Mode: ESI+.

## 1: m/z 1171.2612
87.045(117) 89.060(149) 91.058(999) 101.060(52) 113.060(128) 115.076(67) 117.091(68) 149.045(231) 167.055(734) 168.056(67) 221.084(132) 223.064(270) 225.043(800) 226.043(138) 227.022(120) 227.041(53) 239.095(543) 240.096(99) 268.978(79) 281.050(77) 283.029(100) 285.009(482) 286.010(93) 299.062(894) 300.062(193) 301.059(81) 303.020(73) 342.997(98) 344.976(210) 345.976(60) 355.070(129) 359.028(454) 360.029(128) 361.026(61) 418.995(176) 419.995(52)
Small ions: 89.060 C4H9O2+, 87.045 C4H7O2+. Formula: undetermined. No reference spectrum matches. Elutes at 64.7 min.

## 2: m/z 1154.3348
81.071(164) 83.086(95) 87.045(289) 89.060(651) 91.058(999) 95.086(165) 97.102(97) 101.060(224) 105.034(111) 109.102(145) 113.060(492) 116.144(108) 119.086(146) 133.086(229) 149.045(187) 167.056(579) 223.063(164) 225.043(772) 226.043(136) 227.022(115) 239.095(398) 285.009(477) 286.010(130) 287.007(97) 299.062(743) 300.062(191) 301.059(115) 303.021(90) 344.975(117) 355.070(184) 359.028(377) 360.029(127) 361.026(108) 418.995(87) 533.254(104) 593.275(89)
Small ions: 116.144 C7H18N+, 97.102 C7H13+, 89.060 C4H9O2+, 87.045 C4H7O2+, 83.086 C6H11+, 81.071 C6H9+. Commonly read as 89.060 (polyethylene glycol unit), though other structures fit. Formula: undetermined. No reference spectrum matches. Elutes at 64.7 min.

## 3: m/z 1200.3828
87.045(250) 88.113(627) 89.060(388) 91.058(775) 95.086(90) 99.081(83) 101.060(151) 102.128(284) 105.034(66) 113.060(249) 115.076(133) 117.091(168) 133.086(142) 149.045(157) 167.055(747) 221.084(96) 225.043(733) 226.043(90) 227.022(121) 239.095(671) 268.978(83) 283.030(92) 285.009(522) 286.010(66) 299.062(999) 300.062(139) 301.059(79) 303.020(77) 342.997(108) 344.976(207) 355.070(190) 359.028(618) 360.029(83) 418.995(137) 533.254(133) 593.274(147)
Small ions: 102.128 C6H16N+, 89.060 C4H9O2+, 88.113 C5H14N+, 87.045 C4H7O2+. Commonly read as 89.060 (polyethylene glycol unit), though other structures fit. Formula: undetermined. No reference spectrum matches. Elutes at 64.6 min.

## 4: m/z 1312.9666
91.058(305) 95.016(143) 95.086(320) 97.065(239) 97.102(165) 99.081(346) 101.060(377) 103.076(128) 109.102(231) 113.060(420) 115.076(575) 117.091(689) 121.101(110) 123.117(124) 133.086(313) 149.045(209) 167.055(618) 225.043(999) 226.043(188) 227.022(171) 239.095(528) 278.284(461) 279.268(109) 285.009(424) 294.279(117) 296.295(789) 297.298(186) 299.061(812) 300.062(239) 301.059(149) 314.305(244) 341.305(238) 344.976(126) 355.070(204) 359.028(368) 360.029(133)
Small ions: 97.102 C7H13+. Formula: undetermined. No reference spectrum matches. Elutes at 64.6 min.

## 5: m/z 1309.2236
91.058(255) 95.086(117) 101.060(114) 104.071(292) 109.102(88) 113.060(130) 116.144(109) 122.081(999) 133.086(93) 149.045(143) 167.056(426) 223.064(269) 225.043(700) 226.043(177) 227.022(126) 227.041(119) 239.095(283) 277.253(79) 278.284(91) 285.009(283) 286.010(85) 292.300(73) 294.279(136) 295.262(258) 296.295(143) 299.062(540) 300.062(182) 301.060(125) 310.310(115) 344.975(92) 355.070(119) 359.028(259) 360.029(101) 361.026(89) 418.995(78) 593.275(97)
Small ions: 122.081 C4H12NO3+, 116.144 C7H18N+, 104.071 C4H10NO2+. Formula: undetermined. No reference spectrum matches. Elutes at 64.7 min.

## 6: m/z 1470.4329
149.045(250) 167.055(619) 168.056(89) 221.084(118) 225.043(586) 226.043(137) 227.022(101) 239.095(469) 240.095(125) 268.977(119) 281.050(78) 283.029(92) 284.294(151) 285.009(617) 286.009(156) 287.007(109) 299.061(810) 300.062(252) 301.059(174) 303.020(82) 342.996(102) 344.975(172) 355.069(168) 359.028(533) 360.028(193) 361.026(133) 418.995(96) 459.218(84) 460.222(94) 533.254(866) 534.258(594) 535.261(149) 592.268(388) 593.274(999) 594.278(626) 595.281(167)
Reads as siloxane background ion. Confidence 0.95. Elutes at 64.7 min.

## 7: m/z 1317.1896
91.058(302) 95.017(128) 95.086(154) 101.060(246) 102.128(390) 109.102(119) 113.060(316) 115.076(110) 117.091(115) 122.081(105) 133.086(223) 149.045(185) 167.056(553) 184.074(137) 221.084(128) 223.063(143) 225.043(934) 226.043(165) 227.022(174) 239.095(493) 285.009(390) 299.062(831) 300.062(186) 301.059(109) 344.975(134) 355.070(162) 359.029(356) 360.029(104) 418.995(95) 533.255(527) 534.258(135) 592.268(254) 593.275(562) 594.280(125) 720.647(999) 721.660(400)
Small ions: 122.081 C4H12NO3+, 102.128 C6H16N+. Formula: undetermined. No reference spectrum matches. Elutes at 64.6 min.

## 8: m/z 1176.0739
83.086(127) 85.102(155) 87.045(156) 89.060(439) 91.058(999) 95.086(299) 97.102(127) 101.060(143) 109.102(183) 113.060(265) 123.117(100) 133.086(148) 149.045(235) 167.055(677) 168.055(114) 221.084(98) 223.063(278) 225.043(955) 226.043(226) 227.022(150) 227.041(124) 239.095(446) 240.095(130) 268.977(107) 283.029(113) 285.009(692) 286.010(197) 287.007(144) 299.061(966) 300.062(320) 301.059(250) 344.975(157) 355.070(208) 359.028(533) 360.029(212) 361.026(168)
Small ions: 97.102 C7H13+, 89.060 C4H9O2+, 87.045 C4H7O2+, 85.102 C6H13+, 83.086 C6H11+. Commonly read as 89.060 (polyethylene glycol unit), though other structures fit. Formula: undetermined. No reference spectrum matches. Elutes at 64.7 min.

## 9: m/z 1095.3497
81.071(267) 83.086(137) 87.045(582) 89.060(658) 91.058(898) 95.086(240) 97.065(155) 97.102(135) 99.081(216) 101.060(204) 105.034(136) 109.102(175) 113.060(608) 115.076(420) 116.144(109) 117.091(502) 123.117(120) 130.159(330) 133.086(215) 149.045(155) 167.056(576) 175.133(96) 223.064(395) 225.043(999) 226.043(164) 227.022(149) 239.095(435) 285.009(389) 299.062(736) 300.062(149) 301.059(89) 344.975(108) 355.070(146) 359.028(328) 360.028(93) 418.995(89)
Small ions: 130.159 C8H20N+, 116.144 C7H18N+, 97.102 C7H13+, 89.060 C4H9O2+, 87.045 C4H7O2+, 83.086 C6H11+, 81.071 C6H9+. Commonly read as 89.060 (polyethylene glycol unit), though other structures fit. Formula: undetermined. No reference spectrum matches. Elutes at 64.7 min.

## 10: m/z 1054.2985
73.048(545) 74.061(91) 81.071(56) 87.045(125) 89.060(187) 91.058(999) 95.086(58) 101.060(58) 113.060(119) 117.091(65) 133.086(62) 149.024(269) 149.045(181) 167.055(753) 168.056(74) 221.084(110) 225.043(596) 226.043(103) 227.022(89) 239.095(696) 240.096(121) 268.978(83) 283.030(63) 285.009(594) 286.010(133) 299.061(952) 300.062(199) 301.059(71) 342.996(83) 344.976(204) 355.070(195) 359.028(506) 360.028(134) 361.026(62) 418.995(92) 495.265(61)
Reads as siloxane background ion. Confidence 0.95. Elutes at 64.6 min.

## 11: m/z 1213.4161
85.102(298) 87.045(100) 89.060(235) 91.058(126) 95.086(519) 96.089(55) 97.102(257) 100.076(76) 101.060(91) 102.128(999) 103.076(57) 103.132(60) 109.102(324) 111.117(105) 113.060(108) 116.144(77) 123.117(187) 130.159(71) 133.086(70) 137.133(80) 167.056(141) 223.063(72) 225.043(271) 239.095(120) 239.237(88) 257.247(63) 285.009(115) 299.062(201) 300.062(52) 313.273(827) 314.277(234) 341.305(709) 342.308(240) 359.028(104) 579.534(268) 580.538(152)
Small ions: 130.159 C8H20N+, 116.144 C7H18N+, 111.117 C8H15+, 102.128 C6H16N+, 97.102 C7H13+, 89.060 C4H9O2+, 87.045 C4H7O2+, 85.102 C6H13+. Commonly read as 89.060 (polyethylene glycol unit), though other structures fit. Formula: undetermined. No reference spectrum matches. Elutes at 64.6 min.

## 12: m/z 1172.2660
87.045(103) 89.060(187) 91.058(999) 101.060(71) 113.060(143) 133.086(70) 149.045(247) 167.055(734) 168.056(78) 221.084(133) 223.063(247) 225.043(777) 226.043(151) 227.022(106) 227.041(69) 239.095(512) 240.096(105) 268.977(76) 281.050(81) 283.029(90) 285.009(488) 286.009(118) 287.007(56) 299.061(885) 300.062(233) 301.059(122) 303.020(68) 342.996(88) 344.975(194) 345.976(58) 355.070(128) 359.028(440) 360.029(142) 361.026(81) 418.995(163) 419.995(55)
Small ions: 89.060 C4H9O2+, 87.045 C4H7O2+. Commonly read as 89.060 (polyethylene glycol unit), though other structures fit. Formula: undetermined. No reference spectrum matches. Elutes at 64.7 min.

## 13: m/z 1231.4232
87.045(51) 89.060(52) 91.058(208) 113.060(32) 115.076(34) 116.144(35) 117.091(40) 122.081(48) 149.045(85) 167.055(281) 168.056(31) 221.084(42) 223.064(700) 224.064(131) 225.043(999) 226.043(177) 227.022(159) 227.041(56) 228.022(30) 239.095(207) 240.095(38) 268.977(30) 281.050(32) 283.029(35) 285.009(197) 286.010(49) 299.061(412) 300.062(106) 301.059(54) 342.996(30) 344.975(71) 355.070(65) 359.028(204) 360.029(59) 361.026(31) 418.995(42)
Small ions: 89.060 C4H9O2+, 87.045 C4H7O2+. Formula: undetermined. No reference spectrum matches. Elutes at 64.6 min.

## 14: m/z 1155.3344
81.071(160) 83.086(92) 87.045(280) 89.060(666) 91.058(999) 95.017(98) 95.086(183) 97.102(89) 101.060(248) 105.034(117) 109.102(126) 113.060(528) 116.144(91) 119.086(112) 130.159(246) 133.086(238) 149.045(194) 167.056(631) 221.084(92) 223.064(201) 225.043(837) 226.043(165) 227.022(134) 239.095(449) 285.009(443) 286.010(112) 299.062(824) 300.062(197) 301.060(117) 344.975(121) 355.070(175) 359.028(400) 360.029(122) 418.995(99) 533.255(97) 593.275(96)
Small ions: 130.159 C8H20N+, 116.144 C7H18N+, 97.102 C7H13+, 89.060 C4H9O2+, 87.045 C4H7O2+, 83.086 C6H11+, 81.071 C6H9+. Commonly read as 89.060 (polyethylene glycol unit), though other structures fit. Formula: undetermined. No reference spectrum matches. Elutes at 64.7 min.

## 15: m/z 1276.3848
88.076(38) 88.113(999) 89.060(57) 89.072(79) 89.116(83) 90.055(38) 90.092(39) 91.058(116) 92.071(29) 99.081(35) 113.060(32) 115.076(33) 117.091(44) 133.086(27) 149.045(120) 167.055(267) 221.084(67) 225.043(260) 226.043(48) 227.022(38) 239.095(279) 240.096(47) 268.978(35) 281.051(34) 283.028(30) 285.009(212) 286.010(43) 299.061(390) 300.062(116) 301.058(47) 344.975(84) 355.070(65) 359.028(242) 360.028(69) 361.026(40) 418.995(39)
Small ions: 89.072 C3H9N2O+, 89.060 C4H9O2+, 88.113 C5H14N+. Formula: undetermined. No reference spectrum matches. Elutes at 64.7 min.

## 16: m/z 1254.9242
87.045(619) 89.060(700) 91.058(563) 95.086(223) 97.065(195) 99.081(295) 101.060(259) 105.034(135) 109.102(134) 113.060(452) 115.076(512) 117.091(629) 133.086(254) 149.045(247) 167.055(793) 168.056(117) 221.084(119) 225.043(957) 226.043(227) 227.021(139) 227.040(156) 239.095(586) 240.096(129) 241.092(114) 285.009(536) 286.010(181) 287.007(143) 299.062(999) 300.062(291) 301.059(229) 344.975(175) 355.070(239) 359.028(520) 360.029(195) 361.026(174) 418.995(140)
Reads as siloxane background ion. Confidence 0.95. Elutes at 64.7 min.

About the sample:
Organism: Theonella swinhoei
Acquired on: Q Exactive
Strain: yellow chemotype
Dataset: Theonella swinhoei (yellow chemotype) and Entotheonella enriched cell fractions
